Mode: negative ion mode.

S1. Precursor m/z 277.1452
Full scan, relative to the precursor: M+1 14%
83.9651 7
118.0650 8
121.0296 32 C7H5O2- (C9H16O2 lost)
123.1079 7
127.1132 38 C8H15O- (C8H6O3 lost)
134.0375 70 C8H6O2-•
217.1348 14
233.1541 14 C15H21O2- (CO2 lost)
277.1443 100 C16H21O4- (precursor)
Call: C16H21O4-; most likely C16H22O4 as [M-H]-. No structure assigned. Likely class: Benzene and substituted derivatives. Retention 193 s. Energy setting: 28.
Candidates for C16H22O4 [M-H]-, with the chance of each: 0.30 MEHP, CCCCC(CC)COC(=O)c1ccccc1C(=O)O | 0.11 Octyl hydrogen phthalate, CCCCCCCCOC(=O)c1ccccc1C(=O)O | 0.59 not listed

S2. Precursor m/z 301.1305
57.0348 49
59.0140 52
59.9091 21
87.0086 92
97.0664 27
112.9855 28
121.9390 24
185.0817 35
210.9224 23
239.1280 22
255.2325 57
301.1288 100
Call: Fragments with one fitting formula: 97.0664 C6H9O-, 87.0086 C3H3O3-, 59.0140 C2H3O2-, 57.0348 C3H5O-. Formula: undetermined. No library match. The spectrum may be mixed. Retention 207 s. Energy setting: 28.

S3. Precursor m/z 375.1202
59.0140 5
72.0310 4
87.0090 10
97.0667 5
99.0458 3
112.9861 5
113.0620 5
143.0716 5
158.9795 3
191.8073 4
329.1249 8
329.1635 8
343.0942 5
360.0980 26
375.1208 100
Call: Fragments with one fitting formula: 143.0716 C7H11O3-, 99.0458 C5H7O2-, 97.0667 C6H9O-, 87.0090 C3H3O3-, 59.0140 C2H3O2-. Formula: undetermined. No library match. The spectrum may be mixed. Retention 215 s. Energy setting: 28.

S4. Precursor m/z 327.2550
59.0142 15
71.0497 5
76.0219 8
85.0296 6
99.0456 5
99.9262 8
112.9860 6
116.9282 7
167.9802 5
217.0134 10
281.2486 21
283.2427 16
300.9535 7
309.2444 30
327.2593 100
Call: Neutral losses: H2O to 309.2444, CH2O2 to 281.2486. Fragments with one fitting formula: 99.0456 C5H7O2-, 85.0296 C4H5O2-, 59.0142 C2H3O2-. Formula: undetermined. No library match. The spectrum may be mixed. Retention 216 s. Energy setting: 28.

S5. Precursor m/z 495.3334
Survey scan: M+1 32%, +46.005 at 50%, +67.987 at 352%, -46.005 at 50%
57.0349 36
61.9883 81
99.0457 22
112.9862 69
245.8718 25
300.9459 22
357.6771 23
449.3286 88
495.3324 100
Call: Best ion formula, uncertain: C28H47O7-. Retention 217 s. Energy setting: 28.

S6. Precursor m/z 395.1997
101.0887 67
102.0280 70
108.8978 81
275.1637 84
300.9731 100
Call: Best ion formula, uncertain: C22H32ClO4-. The spectrum may be mixed. Retention 222 s. Energy setting: 28.

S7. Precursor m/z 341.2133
59.0142 27 C2H3O2-
70.9160 8
71.0495 72 C4H7O-
83.0501 8 C5H7O-
84.0462 6
87.0090 13 C3H3O3-
97.0661 25 C6H9O-
100.9338 7
112.9862 11
123.0820 17 C8H11O-
158.9776 9
255.1966 30
285.1879 9
295.2302 16
295.2641 14
297.2228 52 C21H29O- (CO2 lost)
300.9568 8
323.2610 13
341.2144 100 C22H29O3- (precursor)
Call: C22H29O3-; most likely C22H30O3 as [M-H]-. No structure assigned. Likely class: Fatty Acyls. A better scan would help confirm this. The spectrum may be mixed. Retention 224 s. Energy setting: 28.

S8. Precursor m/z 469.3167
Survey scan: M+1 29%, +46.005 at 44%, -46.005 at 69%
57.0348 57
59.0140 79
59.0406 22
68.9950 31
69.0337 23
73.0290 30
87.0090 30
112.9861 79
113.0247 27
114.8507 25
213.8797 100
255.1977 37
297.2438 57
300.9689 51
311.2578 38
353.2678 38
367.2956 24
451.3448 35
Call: Best ion formula, uncertain: C26H45O7-. Another ion of the same compound would help confirm this. Retention 237 s. Energy setting: 28.

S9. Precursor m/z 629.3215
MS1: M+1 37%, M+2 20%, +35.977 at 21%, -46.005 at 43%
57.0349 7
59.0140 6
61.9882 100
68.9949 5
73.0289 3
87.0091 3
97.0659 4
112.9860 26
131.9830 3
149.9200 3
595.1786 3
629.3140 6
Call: Fragments with one fitting formula: 59.0140 C2H3O2-, 57.0349 C3H5O-. Formula: undetermined. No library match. Retention 239 s. Energy setting: 28.

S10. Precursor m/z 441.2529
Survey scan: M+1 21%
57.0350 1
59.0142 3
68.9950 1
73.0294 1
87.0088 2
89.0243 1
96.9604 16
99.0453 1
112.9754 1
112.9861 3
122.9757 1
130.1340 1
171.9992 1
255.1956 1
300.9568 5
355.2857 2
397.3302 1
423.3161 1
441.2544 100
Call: Fragments with one fitting formula: 99.0453 C5H7O2-, 87.0088 C3H3O3-, 73.0294 C3H5O2-, 59.0142 C2H3O2-, 57.0350 C3H5O-. Formula: undetermined. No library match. Retention 251 s. Energy setting: 28.

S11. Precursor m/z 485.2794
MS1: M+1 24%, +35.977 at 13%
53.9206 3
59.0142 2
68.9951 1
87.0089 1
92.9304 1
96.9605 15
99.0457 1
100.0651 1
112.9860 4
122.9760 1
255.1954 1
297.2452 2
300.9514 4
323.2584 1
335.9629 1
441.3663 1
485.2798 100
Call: Fragments with one fitting formula: 99.0457 C5H7O2-, 87.0089 C3H3O3-, 59.0142 C2H3O2-. Formula candidates: C22H45O9S-, score 0.14. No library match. Retention 256 s. Energy setting: 28.

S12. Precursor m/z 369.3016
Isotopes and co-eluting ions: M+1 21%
57.8971 1
59.0141 54 C2H3O2-
87.0086 1
112.9863 1
128.9956 1
213.0360 4
300.9444 2
300.9827 2
307.3028 2
311.2614 3
351.2922 7 C22H39O3- (H2O lost)
369.3028 100 C22H41O4- (precursor)
Call: The ion is C22H41O4-. A better scan would help confirm this. Retention 261 s. Energy setting: 28.

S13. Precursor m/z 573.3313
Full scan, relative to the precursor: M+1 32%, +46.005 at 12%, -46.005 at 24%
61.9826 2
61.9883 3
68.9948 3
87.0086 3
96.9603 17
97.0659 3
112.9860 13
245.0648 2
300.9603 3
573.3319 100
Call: Fragments with one fitting formula: 97.0659 C6H9O-, 87.0086 C3H3O3-. Formula: undetermined. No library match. Retention 262 s. Energy setting: 28.

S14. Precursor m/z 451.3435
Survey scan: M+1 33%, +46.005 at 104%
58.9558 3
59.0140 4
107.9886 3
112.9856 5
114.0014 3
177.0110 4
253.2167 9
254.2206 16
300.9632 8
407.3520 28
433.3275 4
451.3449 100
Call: Best ion formula, uncertain: C27H47O5-. Retention 269 s. Energy setting: 28.

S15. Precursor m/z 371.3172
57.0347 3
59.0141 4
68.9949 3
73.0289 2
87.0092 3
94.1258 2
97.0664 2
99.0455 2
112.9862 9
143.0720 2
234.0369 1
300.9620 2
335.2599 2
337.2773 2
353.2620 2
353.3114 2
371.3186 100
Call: Best ion formula, uncertain: C22H43O4-. The spectrum may be mixed. Retention 270 s. Energy setting: 28.

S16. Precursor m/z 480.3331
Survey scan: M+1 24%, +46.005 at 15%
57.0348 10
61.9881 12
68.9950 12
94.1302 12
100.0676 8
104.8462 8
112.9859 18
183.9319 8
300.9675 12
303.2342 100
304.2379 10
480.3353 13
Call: Fragments with one fitting formula: 57.0348 C3H5O-. Formula candidates: C27H46NO6-, score 0.47. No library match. Retention 272 s. Energy setting: 28.

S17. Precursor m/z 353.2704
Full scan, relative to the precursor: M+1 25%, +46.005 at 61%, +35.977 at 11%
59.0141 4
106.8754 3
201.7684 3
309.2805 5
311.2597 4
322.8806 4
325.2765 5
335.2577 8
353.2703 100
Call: The ion is C21H37O4-. Retention 275 s. Energy setting: 28.

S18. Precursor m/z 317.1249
57.0349 45 C3H5O-
59.0140 91 C2H3O2-
71.0132 21 C3H3O2-
73.0287 22 C3H5O2-
87.0089 93 C3H3O3-
97.0661 25 C6H9O-
99.0455 67 C5H7O2-
111.0455 19 C6H7O2-
112.9862 87
143.0720 26 C7H11O3- (C7H10O5 lost)
160.9348 18
163.1489 18
213.2659 84
271.1205 100
273.2242 22
300.9543 45
317.1244 68 C14H21O8- (precursor)
Call: The ion is C14H21O8-. The spectrum may be mixed. Retention 284 s. Energy setting: 28.

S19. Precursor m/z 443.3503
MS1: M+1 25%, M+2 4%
57.0347 14 C3H5O-
59.0140 22 C2H3O2-
68.9948 30
75.0082 16 C2H3O3-
87.0089 8 C3H3O3-
88.1149 7
97.8967 6
102.0564 100 C4H8NO2-
112.9861 71
145.0657 9 C10H9O-
160.9605 7
255.2332 32 C16H31O2- (C8H16N2O3 lost)
297.2476 8
339.3377 15 C21H43N2O- (C3H4O4 lost)
367.2866 10 C22H39O4- (C2H8N2O lost)
397.3416 17
399.3588 33 C23H47N2O3- (CO2 lost)
443.3473 57 C24H47N2O5- (precursor)
Call: [M+HCOO]- of C23H46N2O3; a weak lead is pendecamaine, CCCCCCCCCCCCCCCC(=O)NCCC[N+](C)(C)CC(=O)[O-] or something close to it. Retention 303 s. Energy setting: 28.
Candidates for C23H46N2O3 [M+HCOO]-, with the chance of each: 0.59 pendecamaine, CCCCCCCCCCCCCCCC(=O)NCCC[N+](C)(C)CC(=O)[O-] | 0.41 not listed

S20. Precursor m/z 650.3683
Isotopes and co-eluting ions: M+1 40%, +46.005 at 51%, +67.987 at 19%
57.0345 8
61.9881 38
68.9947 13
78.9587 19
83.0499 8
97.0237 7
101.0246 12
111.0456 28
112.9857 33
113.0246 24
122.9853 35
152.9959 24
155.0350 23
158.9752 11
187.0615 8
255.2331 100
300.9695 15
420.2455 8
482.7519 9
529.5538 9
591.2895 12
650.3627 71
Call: Fragments with one fitting formula: 113.0246 C5H5O3-, 111.0456 C6H7O2-, 101.0246 C4H5O3-, 57.0345 C3H5O-. Possible markers: 113.0246 (hexuronic acid or hexose fragment). Formula: undetermined. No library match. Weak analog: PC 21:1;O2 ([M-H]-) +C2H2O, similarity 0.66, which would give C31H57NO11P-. Retention 304 s. Energy setting: 28.

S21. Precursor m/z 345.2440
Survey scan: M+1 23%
57.0347 2
59.0141 100 C2H3O2-
87.0087 3
97.0661 2
214.7499 2
221.9049 1
229.8870 1
280.0388 1
300.9718 2
317.2845 1
333.7390 1
334.0395 1
345.2440 87 C22H33O3- (precursor)
Call: Best ion formula, uncertain: C22H33O3-. Retention 317 s. Energy setting: 28.

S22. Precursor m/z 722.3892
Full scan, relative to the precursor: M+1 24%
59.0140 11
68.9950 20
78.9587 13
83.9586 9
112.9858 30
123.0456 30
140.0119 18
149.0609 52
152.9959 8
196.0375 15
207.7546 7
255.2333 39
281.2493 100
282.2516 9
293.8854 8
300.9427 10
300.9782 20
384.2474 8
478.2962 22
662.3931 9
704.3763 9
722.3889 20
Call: Fragments with one fitting formula: 123.0456 C7H7O2-, 59.0140 C2H3O2-. Formula: undetermined. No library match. Retention 319 s. Energy setting: 28.

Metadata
Species: Mus musculus
Acquired on: Thermo Q Exactive HF hybrid Orbitrap
Material: liver
Medium: standard chow diet
Title: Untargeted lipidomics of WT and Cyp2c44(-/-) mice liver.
